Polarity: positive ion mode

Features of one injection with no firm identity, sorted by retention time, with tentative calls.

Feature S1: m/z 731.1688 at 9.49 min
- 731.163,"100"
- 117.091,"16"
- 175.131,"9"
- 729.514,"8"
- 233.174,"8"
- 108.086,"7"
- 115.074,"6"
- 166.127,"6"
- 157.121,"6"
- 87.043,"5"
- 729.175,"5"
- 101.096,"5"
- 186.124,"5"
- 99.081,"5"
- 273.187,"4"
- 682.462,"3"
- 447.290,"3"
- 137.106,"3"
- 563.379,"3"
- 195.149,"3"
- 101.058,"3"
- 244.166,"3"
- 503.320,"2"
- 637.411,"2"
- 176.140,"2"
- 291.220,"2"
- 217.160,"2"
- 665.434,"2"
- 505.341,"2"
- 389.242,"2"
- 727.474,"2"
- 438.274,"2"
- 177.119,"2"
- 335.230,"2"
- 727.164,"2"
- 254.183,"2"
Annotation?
Low-mass fragments fit 117.091 C6H13O2+, 101.096 C6H13O+.

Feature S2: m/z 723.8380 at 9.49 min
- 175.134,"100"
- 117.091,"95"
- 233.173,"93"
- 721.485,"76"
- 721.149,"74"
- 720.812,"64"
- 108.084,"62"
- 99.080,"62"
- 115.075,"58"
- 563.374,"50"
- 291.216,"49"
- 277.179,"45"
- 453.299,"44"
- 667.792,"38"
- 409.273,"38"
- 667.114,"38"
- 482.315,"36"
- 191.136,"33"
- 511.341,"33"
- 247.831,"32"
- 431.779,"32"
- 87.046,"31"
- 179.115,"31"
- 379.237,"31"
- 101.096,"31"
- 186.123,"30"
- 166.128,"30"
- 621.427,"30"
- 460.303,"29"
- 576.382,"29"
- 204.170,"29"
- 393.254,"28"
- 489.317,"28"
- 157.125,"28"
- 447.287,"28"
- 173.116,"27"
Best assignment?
Low-mass fragments fit 117.091 C6H13O2+, 115.075 C6H11O2+, 101.096 C6H13O+, 99.080 C6H11O+.

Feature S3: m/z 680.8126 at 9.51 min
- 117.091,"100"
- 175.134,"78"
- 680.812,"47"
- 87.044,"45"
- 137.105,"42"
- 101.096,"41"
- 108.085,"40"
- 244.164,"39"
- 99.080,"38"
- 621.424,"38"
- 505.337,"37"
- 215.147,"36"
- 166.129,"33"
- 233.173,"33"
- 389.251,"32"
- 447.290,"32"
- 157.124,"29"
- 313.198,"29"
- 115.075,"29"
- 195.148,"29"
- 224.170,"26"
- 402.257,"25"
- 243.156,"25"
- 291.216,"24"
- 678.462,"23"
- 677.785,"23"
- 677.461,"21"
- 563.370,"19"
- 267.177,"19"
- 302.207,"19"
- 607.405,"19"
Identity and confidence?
Low-mass fragments fit 115.075 C6H11O2+, 101.096 C6H13O+, 99.080 C6H11O+, 87.044 C4H7O2+.

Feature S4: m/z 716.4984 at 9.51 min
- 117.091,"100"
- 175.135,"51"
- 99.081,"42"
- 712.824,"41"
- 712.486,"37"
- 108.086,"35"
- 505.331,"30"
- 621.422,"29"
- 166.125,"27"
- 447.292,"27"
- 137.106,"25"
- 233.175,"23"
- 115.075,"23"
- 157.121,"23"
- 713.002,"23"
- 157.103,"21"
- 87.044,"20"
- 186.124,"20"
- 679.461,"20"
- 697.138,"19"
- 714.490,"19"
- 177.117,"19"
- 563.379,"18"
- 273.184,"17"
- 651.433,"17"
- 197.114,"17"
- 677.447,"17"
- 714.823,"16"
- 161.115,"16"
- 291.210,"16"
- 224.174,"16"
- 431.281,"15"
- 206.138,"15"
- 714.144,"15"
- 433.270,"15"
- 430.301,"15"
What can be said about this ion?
Low-mass fragments fit 117.091 C6H13O2+, 115.075 C6H11O2+, 99.081 C6H11O+, 87.044 C4H7O2+.

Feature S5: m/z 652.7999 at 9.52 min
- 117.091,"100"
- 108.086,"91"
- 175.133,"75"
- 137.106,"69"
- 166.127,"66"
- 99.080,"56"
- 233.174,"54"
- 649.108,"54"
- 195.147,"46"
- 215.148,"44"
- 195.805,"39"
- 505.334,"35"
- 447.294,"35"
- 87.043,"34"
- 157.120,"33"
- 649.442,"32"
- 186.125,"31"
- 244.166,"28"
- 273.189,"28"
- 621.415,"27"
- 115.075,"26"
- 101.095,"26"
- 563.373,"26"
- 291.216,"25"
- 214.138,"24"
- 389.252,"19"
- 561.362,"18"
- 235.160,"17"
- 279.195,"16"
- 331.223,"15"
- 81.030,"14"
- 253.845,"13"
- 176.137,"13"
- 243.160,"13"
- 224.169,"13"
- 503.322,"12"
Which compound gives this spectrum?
Low-mass fragments fit 117.091 C6H13O2+, 115.075 C6H11O2+, 99.080 C6H11O+, 87.043 C4H7O2+.

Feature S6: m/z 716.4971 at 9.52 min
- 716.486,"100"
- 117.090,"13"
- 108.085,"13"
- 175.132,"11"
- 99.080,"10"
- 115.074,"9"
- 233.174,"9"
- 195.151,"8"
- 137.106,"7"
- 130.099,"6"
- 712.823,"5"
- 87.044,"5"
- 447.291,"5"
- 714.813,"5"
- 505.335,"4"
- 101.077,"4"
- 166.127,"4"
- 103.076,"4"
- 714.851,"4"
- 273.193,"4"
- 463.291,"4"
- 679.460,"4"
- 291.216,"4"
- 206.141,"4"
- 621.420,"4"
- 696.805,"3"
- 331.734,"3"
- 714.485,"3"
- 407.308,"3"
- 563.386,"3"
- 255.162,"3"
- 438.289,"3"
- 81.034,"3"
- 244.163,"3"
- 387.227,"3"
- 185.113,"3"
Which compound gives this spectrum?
Low-mass fragments fit 117.090 C6H13O2+, 103.076 C5H11O2+, 99.080 C6H11O+, 87.044 C4H7O2+, 81.034 C5H5O+.

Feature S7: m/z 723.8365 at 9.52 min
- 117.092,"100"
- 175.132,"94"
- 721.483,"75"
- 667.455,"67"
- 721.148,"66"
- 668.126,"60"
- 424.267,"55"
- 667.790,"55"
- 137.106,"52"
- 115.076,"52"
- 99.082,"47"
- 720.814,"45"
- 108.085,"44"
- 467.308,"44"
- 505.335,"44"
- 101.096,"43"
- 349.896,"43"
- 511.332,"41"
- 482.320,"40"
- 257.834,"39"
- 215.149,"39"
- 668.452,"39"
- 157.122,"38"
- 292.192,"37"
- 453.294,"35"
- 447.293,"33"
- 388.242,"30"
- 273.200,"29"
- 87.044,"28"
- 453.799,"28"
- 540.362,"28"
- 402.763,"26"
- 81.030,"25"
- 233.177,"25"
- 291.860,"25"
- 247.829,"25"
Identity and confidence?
Low-mass fragments fit 157.122 C9H17O2+, 101.096 C6H13O+, 87.044 C4H7O2+.

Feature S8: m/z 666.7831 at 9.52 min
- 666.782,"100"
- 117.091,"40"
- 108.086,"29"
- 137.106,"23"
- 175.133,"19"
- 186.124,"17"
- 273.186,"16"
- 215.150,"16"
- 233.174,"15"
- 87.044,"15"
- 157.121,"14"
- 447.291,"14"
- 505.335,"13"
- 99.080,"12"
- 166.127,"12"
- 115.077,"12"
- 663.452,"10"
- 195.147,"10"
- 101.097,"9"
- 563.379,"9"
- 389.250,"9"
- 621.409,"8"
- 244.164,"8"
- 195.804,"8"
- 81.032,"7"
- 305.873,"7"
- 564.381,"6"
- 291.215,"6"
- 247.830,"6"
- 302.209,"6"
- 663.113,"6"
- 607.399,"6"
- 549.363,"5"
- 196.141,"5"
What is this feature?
Low-mass fragments fit 157.121 C9H17O2+, 117.091 C6H13O2+, 99.080 C6H11O+, 87.044 C4H7O2+.

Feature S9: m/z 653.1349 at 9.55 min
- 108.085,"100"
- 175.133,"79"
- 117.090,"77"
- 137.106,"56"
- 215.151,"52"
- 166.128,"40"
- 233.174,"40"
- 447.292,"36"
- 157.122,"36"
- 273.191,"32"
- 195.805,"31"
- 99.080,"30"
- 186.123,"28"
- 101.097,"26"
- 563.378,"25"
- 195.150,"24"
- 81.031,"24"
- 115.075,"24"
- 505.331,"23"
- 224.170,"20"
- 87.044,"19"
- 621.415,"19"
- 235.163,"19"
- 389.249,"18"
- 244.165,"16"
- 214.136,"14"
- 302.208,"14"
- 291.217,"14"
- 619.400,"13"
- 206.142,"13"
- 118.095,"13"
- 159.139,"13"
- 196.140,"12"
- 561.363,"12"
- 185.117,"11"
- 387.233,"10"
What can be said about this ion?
Low-mass fragments fit 157.122 C9H17O2+, 117.090 C6H13O2+, 115.075 C6H11O2+, 99.080 C6H11O+, 87.044 C4H7O2+.

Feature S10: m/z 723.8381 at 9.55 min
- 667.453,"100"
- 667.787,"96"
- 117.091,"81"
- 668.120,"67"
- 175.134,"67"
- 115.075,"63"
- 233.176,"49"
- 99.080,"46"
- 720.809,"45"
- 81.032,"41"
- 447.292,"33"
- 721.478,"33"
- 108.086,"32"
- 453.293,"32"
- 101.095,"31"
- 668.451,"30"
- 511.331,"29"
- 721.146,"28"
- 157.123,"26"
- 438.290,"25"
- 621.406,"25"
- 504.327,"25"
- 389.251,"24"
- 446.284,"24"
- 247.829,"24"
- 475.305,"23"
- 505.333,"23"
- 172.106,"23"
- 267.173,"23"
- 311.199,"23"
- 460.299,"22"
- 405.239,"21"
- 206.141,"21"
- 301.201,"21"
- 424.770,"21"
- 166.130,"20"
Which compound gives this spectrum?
Low-mass fragments fit 117.091 C6H13O2+, 115.075 C6H11O2+, 99.080 C6H11O+.

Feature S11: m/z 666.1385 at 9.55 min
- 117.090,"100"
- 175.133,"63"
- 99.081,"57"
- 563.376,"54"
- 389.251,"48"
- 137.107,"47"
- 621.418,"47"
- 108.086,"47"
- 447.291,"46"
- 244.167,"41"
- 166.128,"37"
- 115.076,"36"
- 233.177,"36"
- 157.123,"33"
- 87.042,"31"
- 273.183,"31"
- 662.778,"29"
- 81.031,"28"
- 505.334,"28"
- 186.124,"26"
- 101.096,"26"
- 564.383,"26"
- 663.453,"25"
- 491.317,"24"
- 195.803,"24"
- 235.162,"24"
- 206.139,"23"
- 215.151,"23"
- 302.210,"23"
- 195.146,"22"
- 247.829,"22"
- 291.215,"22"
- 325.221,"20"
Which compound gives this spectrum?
Low-mass fragments fit 137.107 C8H13N2+, 117.090 C6H13O2+, 115.076 C6H11O2+, 101.096 C6H13O+.

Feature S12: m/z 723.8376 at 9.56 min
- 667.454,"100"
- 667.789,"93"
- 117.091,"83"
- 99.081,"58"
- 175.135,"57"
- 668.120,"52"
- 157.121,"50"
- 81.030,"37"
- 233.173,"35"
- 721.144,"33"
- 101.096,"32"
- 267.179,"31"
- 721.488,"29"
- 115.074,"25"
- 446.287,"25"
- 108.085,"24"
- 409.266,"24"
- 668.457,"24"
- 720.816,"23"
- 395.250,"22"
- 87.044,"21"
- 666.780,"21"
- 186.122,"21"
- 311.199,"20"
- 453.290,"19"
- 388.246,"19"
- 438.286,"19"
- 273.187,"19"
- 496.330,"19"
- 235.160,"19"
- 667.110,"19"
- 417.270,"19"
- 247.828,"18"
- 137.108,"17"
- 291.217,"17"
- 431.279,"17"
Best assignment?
Low-mass fragments fit 117.091 C6H13O2+, 101.096 C6H13O+, 87.044 C4H7O2+.

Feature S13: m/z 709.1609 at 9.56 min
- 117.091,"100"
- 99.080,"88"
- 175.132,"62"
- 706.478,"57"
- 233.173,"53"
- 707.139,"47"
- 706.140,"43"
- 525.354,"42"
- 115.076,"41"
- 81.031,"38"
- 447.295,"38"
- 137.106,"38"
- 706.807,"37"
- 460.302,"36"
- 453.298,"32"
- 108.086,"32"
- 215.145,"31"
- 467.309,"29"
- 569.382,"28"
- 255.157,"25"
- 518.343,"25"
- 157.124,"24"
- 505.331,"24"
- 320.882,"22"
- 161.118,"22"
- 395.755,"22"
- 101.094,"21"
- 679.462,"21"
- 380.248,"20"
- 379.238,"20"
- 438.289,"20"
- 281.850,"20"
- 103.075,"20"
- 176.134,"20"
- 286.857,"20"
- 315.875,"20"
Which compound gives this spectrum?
Low-mass fragments fit 117.091 C6H13O2+, 103.075 C5H11O2+, 99.080 C6H11O+.

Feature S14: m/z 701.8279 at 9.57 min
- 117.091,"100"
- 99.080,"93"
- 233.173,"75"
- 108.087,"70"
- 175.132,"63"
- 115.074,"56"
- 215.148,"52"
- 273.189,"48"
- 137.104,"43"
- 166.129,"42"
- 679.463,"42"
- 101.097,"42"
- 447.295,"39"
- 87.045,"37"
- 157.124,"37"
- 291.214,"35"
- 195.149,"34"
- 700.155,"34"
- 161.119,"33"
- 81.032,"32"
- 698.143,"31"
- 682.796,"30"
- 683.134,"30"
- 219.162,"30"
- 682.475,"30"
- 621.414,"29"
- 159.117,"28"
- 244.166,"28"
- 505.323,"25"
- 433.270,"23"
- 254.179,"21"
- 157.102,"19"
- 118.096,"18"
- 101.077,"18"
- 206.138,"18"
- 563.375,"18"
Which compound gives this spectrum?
Low-mass fragments fit 117.091 C6H13O2+, 99.080 C6H11O+.

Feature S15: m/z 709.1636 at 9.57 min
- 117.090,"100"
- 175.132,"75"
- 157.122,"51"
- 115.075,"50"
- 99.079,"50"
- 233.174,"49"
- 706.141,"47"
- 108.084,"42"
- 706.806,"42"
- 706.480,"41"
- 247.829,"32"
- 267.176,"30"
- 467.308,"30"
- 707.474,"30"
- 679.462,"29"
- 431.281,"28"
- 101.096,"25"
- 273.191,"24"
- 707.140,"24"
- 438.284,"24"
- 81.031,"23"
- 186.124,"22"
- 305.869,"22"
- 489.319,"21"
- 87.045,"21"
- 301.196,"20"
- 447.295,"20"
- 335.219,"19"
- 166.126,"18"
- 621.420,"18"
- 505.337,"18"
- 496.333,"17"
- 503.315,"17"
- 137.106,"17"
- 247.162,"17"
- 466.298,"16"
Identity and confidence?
Low-mass fragments fit 157.122 C9H17O2+, 115.075 C6H11O2+.

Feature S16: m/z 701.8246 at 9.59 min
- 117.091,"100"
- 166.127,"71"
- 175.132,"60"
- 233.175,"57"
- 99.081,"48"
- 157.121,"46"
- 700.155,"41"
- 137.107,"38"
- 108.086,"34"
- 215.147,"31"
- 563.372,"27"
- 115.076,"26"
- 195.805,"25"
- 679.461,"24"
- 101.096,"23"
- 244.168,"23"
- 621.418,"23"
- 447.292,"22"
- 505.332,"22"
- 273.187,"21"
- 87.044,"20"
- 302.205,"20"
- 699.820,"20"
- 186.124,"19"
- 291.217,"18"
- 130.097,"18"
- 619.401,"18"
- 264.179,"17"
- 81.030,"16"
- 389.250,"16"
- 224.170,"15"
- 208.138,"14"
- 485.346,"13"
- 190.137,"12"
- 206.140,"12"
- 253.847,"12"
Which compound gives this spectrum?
Low-mass fragments fit 137.107 C8H13N2+, 130.097 C5H12N3O+, 117.091 C6H13O2+, 101.096 C6H13O+, 87.044 C4H7O2+.
